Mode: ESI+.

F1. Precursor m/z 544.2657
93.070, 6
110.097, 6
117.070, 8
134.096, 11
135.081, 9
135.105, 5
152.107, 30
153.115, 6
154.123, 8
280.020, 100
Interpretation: Small ions: 154.123 C9H16NO+, 152.107 C9H14NO+, 135.081 C9H11O+, 134.096 C9H12N+, 117.070 C9H9+, 110.097 C7H12N+, 93.070 C7H9+. Formula: undetermined. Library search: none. Elutes at 12.6 min.

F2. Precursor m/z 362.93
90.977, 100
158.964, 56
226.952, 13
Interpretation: Likely salt cluster ion: C2H9O10SNa6+. Elutes at 12.6 min.

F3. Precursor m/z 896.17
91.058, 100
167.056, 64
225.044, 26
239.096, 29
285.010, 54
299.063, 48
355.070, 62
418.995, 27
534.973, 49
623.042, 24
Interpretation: Reads as siloxane background ion. Elutes at 12.6 min.

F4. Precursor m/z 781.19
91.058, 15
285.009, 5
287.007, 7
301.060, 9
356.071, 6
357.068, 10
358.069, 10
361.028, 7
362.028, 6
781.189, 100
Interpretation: Formula: undetermined. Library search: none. Elutes at 12.6 min.

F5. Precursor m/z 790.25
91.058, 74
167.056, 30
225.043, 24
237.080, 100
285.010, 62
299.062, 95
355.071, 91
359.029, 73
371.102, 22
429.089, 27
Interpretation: Reads as siloxane background ion. Elutes at 12.6 min.

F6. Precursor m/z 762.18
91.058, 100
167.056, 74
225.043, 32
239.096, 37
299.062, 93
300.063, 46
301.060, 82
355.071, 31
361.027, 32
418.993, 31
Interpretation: Reads as siloxane background ion. This scan alone may not settle the call. Elutes at 12.7 min.

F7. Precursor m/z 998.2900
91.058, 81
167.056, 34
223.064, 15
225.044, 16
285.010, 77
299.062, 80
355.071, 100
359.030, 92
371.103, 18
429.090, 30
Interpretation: Reads as siloxane background ion. Elutes at 12.7 min.

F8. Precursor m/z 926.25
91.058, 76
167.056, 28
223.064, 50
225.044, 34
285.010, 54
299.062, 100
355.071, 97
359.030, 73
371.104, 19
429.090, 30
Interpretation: Reads as siloxane background ion. Elutes at 12.7 min.

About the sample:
Source given for the study: environmental samples
Mass spectrometer: Q Exactive
Extract: solid-phase extraction (PPL)
Material: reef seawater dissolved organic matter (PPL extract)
Setting: coral reef, Moorea
Title: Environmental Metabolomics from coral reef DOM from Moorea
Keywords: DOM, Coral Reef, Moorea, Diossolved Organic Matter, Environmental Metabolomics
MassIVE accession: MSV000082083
